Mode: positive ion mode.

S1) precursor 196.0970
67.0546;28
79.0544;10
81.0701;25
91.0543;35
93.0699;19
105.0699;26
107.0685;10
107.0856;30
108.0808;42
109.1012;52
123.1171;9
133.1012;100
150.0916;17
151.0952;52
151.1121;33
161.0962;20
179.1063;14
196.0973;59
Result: Composition C10H14NO3+; not identified further. tR 2.7 min.
Assigned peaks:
- 67.0546 C5H7+ loss of C5H7NO3
- 79.0544 C6H7+ loss of C4H7NO3
- 81.0701 C6H9+ loss of C4H5NO3
- 91.0543 C7H7+ loss of C3H7NO3
- 93.0699 C7H9+ loss of C3H5NO3
- 105.0699 C8H9+ loss of C2H5NO3
- 107.0856 C8H11+ loss of C2H3NO3
- 108.0808 C7H10N+ loss of C3H4O3
- 109.1012 C8H13+ loss of C2HNO3
- 150.0916 C9H12NO+ loss of CH2O2
- 196.0973 precursor

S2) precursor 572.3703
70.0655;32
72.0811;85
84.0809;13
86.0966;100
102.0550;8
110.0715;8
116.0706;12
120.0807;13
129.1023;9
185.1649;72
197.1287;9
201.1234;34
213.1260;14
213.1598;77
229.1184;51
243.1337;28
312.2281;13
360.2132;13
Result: Tentative composition C30H55NO7P+. The call may need more than this one scan. tR 2.8 min.
Assigned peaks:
- 70.0655 C4H8N+
- 72.0811 C4H10N+
- 84.0809 C5H10N+
- 86.0966 C5H12N+
- 102.0550 C4H8NO2+
- 116.0706 C5H10NO2+
- 120.0807 C8H10N+
- 213.1260 C8H22O4P+
- 312.2281 C14H35NO4P+
- 360.2132 C14H35NO7P+

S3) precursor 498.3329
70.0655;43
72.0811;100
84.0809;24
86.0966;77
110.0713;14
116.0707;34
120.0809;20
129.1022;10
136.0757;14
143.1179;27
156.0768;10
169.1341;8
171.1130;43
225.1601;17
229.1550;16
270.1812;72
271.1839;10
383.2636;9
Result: Low-mass fragments fit 169.1341 C9H17N2O+, 120.0809 C8H10N+, 116.0707 C5H10NO2+, 86.0966 C5H12N+, 84.0809 C5H10N+, 72.0811 C4H10N+, 70.0655 C4H8N+. Formula candidates: C29H44N3O4+ (91% of fragment height). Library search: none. tR 2.8 min.

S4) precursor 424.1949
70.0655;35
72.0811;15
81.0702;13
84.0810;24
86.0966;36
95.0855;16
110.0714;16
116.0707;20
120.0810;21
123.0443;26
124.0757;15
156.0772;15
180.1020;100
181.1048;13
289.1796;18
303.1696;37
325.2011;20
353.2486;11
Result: Tentative composition C21H30NO8+. This ion alone may not settle the call. tR 2.8 min.
Assigned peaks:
- 81.0702 C6H9+
- 95.0855 C7H11+
- 123.0443 C7H7O2+
- 180.1020 C10H14NO2+
- 289.1796 C18H25O3+ loss of C3H5NO5
- 325.2011 C18H29O5+ loss of C3HNO3

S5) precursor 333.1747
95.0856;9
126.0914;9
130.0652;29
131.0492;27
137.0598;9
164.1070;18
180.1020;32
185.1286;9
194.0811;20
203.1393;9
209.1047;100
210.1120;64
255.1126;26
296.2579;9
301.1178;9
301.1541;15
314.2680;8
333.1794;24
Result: Low-mass fragments fit 130.0652 C9H8N+, 95.0856 C7H11+. Formula: undetermined. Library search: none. tR 2.9 min.

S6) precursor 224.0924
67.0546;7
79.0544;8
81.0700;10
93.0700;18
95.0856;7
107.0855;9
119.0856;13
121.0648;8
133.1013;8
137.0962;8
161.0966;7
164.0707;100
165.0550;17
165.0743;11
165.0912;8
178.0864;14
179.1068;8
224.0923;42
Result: Tentative composition C11H14NO4+. tR 3.0 min.
Assigned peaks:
- 67.0546 C5H7+ loss of C6H7NO4
- 79.0544 C6H7+ loss of C5H7NO4
- 81.0700 C6H9+ loss of C5H5NO4
- 93.0700 C7H9+ loss of C4H5NO4
- 95.0856 C7H11+ loss of C4H3NO4
- 107.0855 C8H11+ loss of C3H3NO4
- 119.0856 C9H11+ loss of C2H3NO4
- 121.0648 C8H9O+ loss of C3H5NO3
- 137.0962 C9H13O+ loss of C2HNO3
- 164.0707 C9H10NO2+ loss of C2H4O2
- 165.0550 C9H9O3+ loss of C2H5NO
- 165.0912 C10H13O2+ loss of CHNO2
- 178.0864 C10H12NO2+ loss of CH2O2
- 224.0923 precursor

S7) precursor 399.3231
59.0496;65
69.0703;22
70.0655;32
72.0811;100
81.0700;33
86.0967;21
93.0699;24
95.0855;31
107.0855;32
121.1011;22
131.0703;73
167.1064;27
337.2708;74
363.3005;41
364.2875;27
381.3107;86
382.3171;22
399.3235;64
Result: Precursor loses H2O + NH3 to 364.2875. Low-mass fragments fit 107.0855 C8H11+, 95.0855 C7H11+, 93.0699 C7H9+, 86.0967 C5H12N+, 81.0700 C6H9+, 72.0811 C4H10N+, 70.0655 C4H8N+, 69.0703 C5H9+, 59.0496 C3H7O+. Formula: undetermined. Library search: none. tR 3.4 min.

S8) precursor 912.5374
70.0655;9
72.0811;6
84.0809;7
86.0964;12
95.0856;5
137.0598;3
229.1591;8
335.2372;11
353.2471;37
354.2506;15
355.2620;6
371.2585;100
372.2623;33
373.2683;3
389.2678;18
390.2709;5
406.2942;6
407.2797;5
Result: Low-mass fragments fit 86.0964 C5H12N+, 84.0809 C5H10N+, 72.0811 C4H10N+, 70.0655 C4H8N+. Formula: undetermined. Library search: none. tR 3.5 min.

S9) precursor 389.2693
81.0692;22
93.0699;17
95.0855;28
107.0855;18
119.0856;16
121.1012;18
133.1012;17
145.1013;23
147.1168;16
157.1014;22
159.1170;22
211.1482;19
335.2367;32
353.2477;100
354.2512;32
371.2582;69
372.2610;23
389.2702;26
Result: Likely CC(CCC(=O)O)C1CCC2C3C(O)C(O)C4CC(O)CCC4(C)C3CC(O)C12C or a close isomer (C24H40O6, [M+H-2H2O]+). Class: Steroids and steroid derivatives. tR 3.8 min.
Ranked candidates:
- 3beta,7alpha,12alpha-Trihydroxychol-5-en-24-oic Acid, CC(CCC(=O)O)C1CCC2C3C(O)C=C4CC(O)CCC4(C)C3CC(O)C12C as [M+H-H2O]+, p=0.11
- CC(CCC(=O)O)C1CCC2C3C(O)C(O)C4CC(O)CCC4(C)C3CC(O)C12C as [M+H-2H2O]+, p=0.05
- CC(CCC(=O)O)C1CCC2C3C(=O)C(O)C4CC(O)CCC4(C)C3CCC12C as [M+H-H2O]+, p=0.04
- none of these, p=0.80
Assigned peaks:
- 81.0692 C6H9+
- 93.0699 C7H9+
- 95.0855 C7H11+
- 107.0855 C8H11+
- 119.0856 C9H11+
- 145.1013 C11H13+
- 147.1168 C11H15+
- 157.1014 C12H13+
- 159.1170 C12H15+
- 211.1482 C16H19+ loss of C8H18O4
- 335.2367 C24H31O+ loss of 3 H2O
- 353.2477 C24H33O2+ loss of 2 H2O
- 371.2582 C24H35O3+ loss of H2O
- 389.2702 precursor

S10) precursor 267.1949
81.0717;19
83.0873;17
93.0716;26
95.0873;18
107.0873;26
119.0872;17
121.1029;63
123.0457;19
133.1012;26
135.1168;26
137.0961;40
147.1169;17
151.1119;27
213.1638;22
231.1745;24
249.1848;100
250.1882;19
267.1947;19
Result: Composition C16H27O3+; not identified further. A better scan would help confirm this. tR 3.8 min.
Assigned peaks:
- 135.1168 C10H15+ loss of C6H12O3
- 137.0961 C9H13O+ loss of C7H14O2
- 147.1169 C11H15+ loss of C5H12O3
- 151.1119 C10H15O+ loss of C6H12O2
- 213.1638 C16H21+ loss of 3 H2O
- 231.1745 C16H23O+ loss of 2 H2O
- 249.1848 C16H25O2+ loss of H2O
- 267.1947 precursor

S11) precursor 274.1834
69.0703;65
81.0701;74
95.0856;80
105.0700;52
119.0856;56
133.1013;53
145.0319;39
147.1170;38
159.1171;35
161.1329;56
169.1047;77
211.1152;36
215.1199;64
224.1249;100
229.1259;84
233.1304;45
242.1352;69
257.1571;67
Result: Composition C14H28NO2S+; not identified further. tR 3.9 min.
Assigned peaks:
- 69.0703 C5H9+
- 81.0701 C6H9+ loss of C8H19NO2S
- 95.0856 C7H11+ loss of C7H17NO2S
- 105.0700 C8H9+ loss of C6H19NO2S
- 119.0856 C9H11+ loss of C5H17NO2S
- 145.0319 C6H9O2S+ loss of C8H19N
- 147.1170 C11H15+ loss of C3H13NO2S
- 159.1171 C12H15+ loss of C2H13NO2S
- 161.1329 C12H17+ loss of C2H11NO2S
- 169.1047 C10H17S+ loss of C4H11NO2
- 211.1152 C12H19OS+ loss of C2H9NO
- 229.1259 C12H21O2S+ loss of C2H7N
- 257.1571 C14H25O2S+ loss of NH3

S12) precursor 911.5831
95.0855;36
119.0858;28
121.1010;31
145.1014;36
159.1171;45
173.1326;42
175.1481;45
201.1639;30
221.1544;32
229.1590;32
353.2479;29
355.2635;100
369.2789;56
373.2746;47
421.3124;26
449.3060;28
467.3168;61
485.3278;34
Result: Low-mass fragments fit 173.1326 C13H17+, 159.1171 C12H15+, 145.1014 C11H13+, 119.0858 C9H11+, 95.0855 C7H11+. Formula: undetermined. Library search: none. tR 4.0 min.

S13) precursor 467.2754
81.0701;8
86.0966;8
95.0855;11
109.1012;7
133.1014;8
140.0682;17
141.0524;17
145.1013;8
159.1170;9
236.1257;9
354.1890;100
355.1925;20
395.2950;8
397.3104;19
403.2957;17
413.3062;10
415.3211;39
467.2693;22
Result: Low-mass fragments fit 159.1170 C12H15+, 145.1013 C11H13+, 109.1012 C8H13+, 95.0855 C7H11+, 86.0966 C5H12N+, 81.0701 C6H9+. Formula: undetermined. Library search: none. tR 4.6 min.

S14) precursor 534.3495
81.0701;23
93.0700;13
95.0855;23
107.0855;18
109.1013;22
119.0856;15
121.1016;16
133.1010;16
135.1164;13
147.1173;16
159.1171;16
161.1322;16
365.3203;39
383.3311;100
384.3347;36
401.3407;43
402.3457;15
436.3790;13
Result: C27H52NO7S+; most likely C27H48O7S as [M+NH4]+. No structure assigned. Class: Steroids and steroid derivatives. tR 4.6 min.
Assigned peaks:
- 81.0701 C6H9+
- 93.0700 C7H9+
- 95.0855 C7H11+
- 107.0855 C8H11+
- 109.1013 C8H13+
- 119.0856 C9H11+
- 135.1164 C10H15+
- 147.1173 C11H15+
- 159.1171 C12H15+
- 161.1322 C12H17+
- 436.3790 C27H50NO3+ loss of H2O4S

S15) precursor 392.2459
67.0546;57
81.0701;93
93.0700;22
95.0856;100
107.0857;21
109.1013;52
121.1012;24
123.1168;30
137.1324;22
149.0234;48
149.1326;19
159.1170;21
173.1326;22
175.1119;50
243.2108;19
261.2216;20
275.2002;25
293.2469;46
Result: C19H38NO5S+; most likely C19H34O5S as [M+NH4]+. No structure assigned. tR 4.9 min.
Assigned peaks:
- 67.0546 C5H7+
- 81.0701 C6H9+
- 93.0700 C7H9+
- 95.0856 C7H11+
- 107.0857 C8H11+
- 109.1013 C8H13+
- 123.1168 C9H15+
- 137.1324 C10H17+
- 149.0234 C8H5O3+
- 149.1326 C11H17+
- 159.1170 C12H15+
- 173.1326 C13H17+
- 175.1119 C12H15O+
- 243.2108 C18H27+ loss of CH11NO5S
- 261.2216 C18H29O+ loss of CH9NO4S
- 275.2002 C18H27O2+ loss of CH11NO3S
- 293.2469 C19H33O2+ loss of H5NO3S

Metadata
Sample origin: Mus musculus
Mass spectrometer: Q Exactive
Study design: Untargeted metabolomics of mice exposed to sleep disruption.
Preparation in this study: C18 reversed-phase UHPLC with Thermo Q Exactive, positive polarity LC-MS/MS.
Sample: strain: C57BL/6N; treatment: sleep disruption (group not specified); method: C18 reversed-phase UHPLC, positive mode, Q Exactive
Study: ONR MouseStudy
